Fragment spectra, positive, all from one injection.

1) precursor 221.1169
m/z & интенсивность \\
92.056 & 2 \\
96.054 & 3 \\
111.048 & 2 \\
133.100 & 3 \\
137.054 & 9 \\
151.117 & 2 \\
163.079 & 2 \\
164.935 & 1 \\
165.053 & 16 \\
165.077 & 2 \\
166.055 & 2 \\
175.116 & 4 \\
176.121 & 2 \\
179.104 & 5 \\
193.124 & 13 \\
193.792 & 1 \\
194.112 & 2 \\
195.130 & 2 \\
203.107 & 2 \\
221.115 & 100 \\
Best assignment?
Tentative composition C13H17O3+. Retention 345 s.

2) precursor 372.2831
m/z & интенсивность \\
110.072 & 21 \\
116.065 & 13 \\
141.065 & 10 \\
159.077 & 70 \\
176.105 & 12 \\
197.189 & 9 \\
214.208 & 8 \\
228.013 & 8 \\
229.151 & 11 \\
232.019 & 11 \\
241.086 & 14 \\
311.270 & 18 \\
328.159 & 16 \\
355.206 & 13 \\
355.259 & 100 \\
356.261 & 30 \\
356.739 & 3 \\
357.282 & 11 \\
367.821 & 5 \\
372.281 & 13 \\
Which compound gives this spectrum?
Ion C19H38N3O4+, likely [M+H]+ of C19H37N3O4; structure open. This scan alone may not settle the call. (p = 0.77). Retention 311 s.
Peaks: 141.065 C6H9N2O2+ | 159.077 C6H11N2O3+ | 176.105 C11H14NO+ | 197.189 C13H25O+ | 311.270 C18H35N2O2+ loss of CH3NO2 | 355.259 C19H35N2O4+ loss of NH3 | 372.281 C19H38N3O4+ (precursor)

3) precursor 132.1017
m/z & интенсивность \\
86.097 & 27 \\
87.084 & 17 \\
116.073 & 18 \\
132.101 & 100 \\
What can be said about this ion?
Ion C6H14NO2+, likely [M+H]+ of C6H13NO2; structure open. Retention 322 s.

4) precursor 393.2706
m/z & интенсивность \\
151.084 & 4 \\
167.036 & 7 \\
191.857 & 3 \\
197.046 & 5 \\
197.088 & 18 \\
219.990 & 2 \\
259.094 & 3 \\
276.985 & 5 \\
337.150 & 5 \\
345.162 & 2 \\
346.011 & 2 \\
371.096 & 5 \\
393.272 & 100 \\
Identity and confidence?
Ion formula C20H38N2NaO4+; adduct and structure open. This ion alone may not settle the call. Retention 322 s.

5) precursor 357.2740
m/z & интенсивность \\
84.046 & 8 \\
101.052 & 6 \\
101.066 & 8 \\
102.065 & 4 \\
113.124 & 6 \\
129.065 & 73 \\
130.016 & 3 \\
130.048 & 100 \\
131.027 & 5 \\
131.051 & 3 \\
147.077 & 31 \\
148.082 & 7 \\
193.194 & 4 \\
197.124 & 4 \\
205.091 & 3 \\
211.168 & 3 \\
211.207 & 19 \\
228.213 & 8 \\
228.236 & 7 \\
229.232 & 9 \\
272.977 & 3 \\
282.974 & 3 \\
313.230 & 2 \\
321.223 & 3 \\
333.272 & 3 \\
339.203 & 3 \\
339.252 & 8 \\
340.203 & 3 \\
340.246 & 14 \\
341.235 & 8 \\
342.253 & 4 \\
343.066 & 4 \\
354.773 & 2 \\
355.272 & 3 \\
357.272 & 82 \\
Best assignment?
Ion C19H37N2O4+, likely [M+H]+ of C19H36N2O4; structure open. This scan alone may not settle the call. (p = 0.82). Retention 336 s.
Peaks: 129.065 C5H9N2O2+ | 130.048 C5H8NO3+ | 147.077 C5H11N2O3+ | 211.207 C14H27O+ | 340.246 C19H34NO4+ loss of NH3 | 357.272 C19H37N2O4+ (precursor)
Candidates for C19H36N2O4 [M+H]+, with the chance of each: Gln-C14:0, CCCCCCCCCCCCCC(=O)NC(CCC(N)=O)C(=O)O (29%) | not listed (71%)

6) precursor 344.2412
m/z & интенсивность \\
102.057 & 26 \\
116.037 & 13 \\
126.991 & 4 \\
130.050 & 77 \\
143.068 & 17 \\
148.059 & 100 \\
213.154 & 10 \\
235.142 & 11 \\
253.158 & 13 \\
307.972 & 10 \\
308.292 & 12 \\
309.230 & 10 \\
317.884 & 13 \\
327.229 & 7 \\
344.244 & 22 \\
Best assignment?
Ion C18H34NO5+, likely [M+H]+ of C18H33NO5; structure open. Likely class: Carboxylic acids and derivatives. This scan alone may not settle the call. (p = 0.77). Retention 328 s.
Peaks: 130.050 C5H8NO3+ | 148.059 C5H10NO4+ | 344.244 C18H34NO5+ (precursor)

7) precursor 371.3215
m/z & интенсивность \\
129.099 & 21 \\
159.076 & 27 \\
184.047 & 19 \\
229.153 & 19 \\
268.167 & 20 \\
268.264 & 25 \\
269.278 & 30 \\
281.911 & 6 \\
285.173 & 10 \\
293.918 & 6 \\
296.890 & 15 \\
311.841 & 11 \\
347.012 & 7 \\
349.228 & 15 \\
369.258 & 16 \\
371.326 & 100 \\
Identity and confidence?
Tentative composition C21H43N2O3+. This scan alone may not settle the call. Retention 316 s.

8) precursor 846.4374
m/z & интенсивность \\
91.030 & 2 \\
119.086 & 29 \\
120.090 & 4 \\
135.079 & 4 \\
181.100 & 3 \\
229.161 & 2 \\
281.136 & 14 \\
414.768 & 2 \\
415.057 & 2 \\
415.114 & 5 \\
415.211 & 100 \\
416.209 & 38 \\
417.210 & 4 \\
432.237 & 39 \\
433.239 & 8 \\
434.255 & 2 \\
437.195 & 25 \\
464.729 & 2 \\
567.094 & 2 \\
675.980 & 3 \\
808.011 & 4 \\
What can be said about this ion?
Tentative composition C48H64NO12+. This ion alone may not settle the call. (p = 0.73). Retention 313 s.
Peaks: 119.086 C9H11+ | 135.079 C9H11O+ | 281.136 C15H21O5+ | 415.211 C24H31O6+ | 432.237 C24H34NO6+ | 437.195 C26H29O6+

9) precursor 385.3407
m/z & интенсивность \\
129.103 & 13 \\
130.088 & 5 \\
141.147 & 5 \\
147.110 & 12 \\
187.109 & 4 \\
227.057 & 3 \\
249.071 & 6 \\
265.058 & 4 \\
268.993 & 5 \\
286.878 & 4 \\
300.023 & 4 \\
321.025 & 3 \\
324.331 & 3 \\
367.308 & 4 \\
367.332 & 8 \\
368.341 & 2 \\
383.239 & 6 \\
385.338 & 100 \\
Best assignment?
Ion formula C22H45N2O3+; adduct and structure open. This scan alone may not settle the call. Retention 338 s.

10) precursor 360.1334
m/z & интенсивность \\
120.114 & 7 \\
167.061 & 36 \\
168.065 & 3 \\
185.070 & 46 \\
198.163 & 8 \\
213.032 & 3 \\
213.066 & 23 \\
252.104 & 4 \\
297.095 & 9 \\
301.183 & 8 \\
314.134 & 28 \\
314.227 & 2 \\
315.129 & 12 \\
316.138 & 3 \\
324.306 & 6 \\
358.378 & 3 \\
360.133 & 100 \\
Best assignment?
[M+H]+ of C21H17N3O3; best candidate, uncertain: O=C(NC(Cc1ccccc1)C(=O)O)c1nccc2c1[nH]c1ccccc12. Likely class: Carboxylic acids and derivatives. (p = 0.70). Retention 315 s.
Peaks: 167.061 C11H7N2+ | 185.070 C11H9N2O+ | 213.066 C12H9N2O2+ | 252.104 C16H14NO2+ | 360.133 C21H18N3O3+ (precursor)
Candidates for C21H17N3O3 [M+H]+, with the chance of each: O=C(NC(Cc1ccccc1)C(=O)O)c1nccc2c1[nH]c1ccccc12 (70%) | O=C(NC(Cc1ccccc1)C(=O)O)c1cc2c(cn1)[nH]c1ccccc12 (6%) | not listed (24%)

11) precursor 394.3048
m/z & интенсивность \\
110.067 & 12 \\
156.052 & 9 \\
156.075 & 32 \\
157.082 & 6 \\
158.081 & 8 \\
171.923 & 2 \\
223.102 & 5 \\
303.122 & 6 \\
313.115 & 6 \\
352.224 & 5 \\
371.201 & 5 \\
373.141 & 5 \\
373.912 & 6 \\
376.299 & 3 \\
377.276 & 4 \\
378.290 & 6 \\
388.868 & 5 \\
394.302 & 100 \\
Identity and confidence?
Ion C22H40N3O3+, likely [M+H]+ of C22H39N3O3; structure open. Retention 337 s.

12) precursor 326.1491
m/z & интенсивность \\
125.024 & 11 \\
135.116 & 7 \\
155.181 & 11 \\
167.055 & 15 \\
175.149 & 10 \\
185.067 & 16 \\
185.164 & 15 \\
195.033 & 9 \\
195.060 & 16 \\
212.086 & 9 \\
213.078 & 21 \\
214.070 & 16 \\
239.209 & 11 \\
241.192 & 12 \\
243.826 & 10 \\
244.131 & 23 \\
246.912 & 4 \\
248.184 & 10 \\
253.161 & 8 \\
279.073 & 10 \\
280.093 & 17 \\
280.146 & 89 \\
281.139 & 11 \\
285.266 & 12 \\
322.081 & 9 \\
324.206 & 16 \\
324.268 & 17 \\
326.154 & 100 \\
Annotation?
Tentative composition C18H20N3O3+. Retention 319 s.

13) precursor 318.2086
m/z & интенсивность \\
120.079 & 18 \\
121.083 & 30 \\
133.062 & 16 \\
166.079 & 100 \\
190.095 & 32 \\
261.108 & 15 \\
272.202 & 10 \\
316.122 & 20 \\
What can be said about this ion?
Ion formula C19H28NO3+; adduct and structure open. This scan alone may not settle the call. (p = 0.96). Retention 324 s.
Peaks: 272.202 C18H26NO+ loss of CH2O2

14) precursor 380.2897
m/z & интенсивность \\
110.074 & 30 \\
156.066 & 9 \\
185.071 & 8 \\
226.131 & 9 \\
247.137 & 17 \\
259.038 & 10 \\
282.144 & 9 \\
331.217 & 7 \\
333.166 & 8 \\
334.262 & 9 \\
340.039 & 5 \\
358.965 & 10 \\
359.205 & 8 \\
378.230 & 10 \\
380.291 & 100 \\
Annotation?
Tentative composition C21H38N3O3+. This scan alone may not settle the call. Retention 315 s.

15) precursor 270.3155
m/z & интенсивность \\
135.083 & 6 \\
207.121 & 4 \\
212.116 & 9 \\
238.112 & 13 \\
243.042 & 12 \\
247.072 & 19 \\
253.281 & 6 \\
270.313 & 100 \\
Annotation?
Tentative composition C18H40N+. Retention 339 s.

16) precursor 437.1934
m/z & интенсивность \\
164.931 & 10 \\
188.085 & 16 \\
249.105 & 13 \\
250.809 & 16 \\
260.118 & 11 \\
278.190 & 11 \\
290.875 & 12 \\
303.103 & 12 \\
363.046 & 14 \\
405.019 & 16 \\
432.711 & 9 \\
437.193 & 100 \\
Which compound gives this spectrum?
Tentative composition C24H30NaO6+. This ion alone may not settle the call. Retention 315 s.

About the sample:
Species: Staphylococcus epidermidis
Instrument: maXis
Study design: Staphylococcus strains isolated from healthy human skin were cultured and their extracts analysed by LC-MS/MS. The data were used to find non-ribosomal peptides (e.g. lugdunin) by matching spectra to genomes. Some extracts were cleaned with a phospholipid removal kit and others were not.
Sample: medium: Tryptic Soy Broth; extract: methanol; setting: healthy human skin isolate; material: bacterial culture supernatant extract
Study: Staphylococcus healthy skin isolates
